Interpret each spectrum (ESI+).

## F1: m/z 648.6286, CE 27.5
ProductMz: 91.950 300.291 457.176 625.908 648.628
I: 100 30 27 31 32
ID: Ion formula C42H82NO3+; adduct and structure open. This scan alone may not settle the call. Much of the strong signal is not assigned to this ion. RT 862 s.

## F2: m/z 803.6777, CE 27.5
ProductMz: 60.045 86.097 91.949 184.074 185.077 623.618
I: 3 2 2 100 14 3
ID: Likely the lipid PC O-38:1 (C46H92NO7P, [M+H]+). The selected precursor is its M+1 isotope peak. Confidence 0.76. The spectrum may be mixed. RT 874 s.

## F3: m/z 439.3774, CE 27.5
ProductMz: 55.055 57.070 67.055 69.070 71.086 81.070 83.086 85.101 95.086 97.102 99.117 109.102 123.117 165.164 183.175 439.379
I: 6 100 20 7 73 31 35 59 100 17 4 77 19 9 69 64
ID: Ion formula C27H51O4+; adduct and structure open. Class: Glycerolipids. Confidence 0.99. RT 877 s.
Peak assignments: 55.055: C4H7+ | 57.070: C4H9+ | 67.055: C5H7+ | 69.070: C5H9+ | 71.086: C5H11+ | 81.070: C6H9+ | 83.086: C6H11+ | 85.101: C6H13+ | 95.086: C7H11+ | 97.102: C7H13+ | 99.117: C7H15+ | 109.102: C8H13+ | 123.117: C9H15+ | 165.164: C12H21+ | 183.175: C12H23O+ | 439.379: C27H51O4+ precursor

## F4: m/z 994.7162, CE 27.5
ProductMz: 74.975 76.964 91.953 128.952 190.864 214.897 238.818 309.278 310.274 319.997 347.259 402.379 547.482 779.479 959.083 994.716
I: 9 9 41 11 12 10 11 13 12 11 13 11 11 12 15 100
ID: Ion formula C54H101NNaO13+; adduct and structure open. This ion alone may not settle the call. RT 880 s.

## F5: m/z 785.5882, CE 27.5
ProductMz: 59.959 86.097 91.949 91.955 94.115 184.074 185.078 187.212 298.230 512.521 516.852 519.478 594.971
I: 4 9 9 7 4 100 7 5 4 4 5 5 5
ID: [M+H]+ of PC 36:3, C44H82NO8P. The selected precursor is its M+1 isotope peak. Confidence 0.93. RT 880 s.

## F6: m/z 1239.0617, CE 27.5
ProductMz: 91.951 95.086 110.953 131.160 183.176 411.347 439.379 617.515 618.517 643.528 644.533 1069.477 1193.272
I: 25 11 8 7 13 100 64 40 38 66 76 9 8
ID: Ion formula C74H144NO12+; adduct and structure open. This ion alone may not settle the call. Much of the strong signal is not assigned to this ion. RT 881 s.

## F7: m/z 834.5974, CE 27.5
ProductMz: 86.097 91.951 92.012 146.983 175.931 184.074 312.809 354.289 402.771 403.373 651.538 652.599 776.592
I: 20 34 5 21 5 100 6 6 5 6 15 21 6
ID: Ion C48H85NO8P+, likely [M+H]+ of C48H84NO8P; structure open. Class: Glycerophospholipids. Confidence 0.76. RT 883 s.
Peak assignments: 86.097: C5H12N+ | 184.074: C5H15NO4P+ | 776.592: C46H83NO6P+ (loss of C2H2O2)

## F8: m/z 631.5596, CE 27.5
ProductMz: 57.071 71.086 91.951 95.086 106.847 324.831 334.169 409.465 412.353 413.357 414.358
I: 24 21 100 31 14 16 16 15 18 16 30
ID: Small ions: 95.086 C7H11+, 71.086 C5H11+, 57.071 C4H9+. RT 887 s.

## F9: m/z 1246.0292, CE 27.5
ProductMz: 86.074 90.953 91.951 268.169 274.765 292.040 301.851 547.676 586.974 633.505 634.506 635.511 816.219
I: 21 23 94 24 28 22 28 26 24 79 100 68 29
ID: Tentative composition C74H140NaO12+. The selected precursor is its M+2 isotope peak. RT 887 s.

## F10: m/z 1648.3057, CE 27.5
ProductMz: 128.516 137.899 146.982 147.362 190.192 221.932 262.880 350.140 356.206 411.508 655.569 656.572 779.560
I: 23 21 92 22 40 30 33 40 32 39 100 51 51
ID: Tentative composition C96H181N2O14P2+. This ion alone may not settle the call. Much of the strong signal is not assigned to this ion. RT 915 s.

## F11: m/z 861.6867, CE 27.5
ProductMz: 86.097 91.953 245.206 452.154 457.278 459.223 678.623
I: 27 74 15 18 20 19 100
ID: A weak lead: SM 44:3;O2, C49H95N2O6P, [M+Na]+. This ion alone may not settle the call. Confidence 0.64. RT 916 s.
Peak assignments: 86.097: C5H12N+

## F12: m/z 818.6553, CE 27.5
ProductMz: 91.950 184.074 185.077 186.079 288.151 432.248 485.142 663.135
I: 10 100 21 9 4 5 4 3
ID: Likely the lipid PC 38:1 (C46H90NO8P, [M+H]+). The selected precursor is its M+2 isotope peak. Confidence 0.88. RT 938 s.

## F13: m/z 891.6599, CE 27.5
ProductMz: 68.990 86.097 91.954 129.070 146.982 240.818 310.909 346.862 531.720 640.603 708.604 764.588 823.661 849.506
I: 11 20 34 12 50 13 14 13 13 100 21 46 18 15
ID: Small ions: 129.070 C10H9+, 86.097 C5H12N+. Possible markers: 86.097 (leucine or isoleucine immonium). RT 941 s.

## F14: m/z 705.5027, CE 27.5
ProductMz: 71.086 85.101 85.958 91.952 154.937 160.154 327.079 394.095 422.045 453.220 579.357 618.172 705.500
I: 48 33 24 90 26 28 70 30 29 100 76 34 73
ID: Small ions: 85.101 C6H13+, 71.086 C5H11+. RT 945 s.

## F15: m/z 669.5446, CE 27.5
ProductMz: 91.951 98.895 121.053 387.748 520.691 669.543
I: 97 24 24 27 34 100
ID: Reads as inorganic or metal-containing ion. Confidence 0.65. RT 953 s.

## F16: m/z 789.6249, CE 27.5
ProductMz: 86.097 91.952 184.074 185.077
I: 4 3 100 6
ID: A weak lead: PC 36:1, C44H86NO8P, [M+H]+. The selected precursor is its M+1 isotope peak. Confidence 0.57. The spectrum may be mixed. RT 954 s.

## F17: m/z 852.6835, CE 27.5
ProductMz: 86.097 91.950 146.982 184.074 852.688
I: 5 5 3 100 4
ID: Likely the lipid PC O-42:4 (C50H94NO7P, [M+H]+). Confidence 0.89. RT 969 s.
Peak assignments: 86.097: C5H12N+ | 184.074: C5H15NO4P+ | 852.688: C50H95NO7P+ precursor

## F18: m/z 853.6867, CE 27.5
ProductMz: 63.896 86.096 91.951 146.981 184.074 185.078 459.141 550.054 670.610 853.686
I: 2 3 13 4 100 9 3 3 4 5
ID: Likely the lipid PC O-42:4 (C50H94NO7P, [M+H]+). The selected precursor is its M+1 isotope peak. Confidence 0.83. RT 969 s.

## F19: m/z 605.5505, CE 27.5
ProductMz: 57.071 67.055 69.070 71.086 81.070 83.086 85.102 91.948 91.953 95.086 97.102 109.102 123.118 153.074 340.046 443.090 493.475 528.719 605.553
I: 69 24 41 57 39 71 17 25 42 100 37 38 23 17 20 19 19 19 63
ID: Tentative composition C39H73O4+. Confidence 0.83. RT 973 s.
Peak assignments: 57.071: C4H9+ | 67.055: C5H7+ | 69.070: C5H9+ | 71.086: C5H11+ | 81.070: C6H9+ | 83.086: C6H11+ | 85.102: C6H13+ | 95.086: C7H11+ | 97.102: C7H13+ | 109.102: C8H13+ | 123.118: C9H15+ | 493.475: C36H61+ | 605.553: C39H73O4+ precursor

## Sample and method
MS platform: Thermo Q Exactive Orbitrap
Run type: pooled QC
Sample: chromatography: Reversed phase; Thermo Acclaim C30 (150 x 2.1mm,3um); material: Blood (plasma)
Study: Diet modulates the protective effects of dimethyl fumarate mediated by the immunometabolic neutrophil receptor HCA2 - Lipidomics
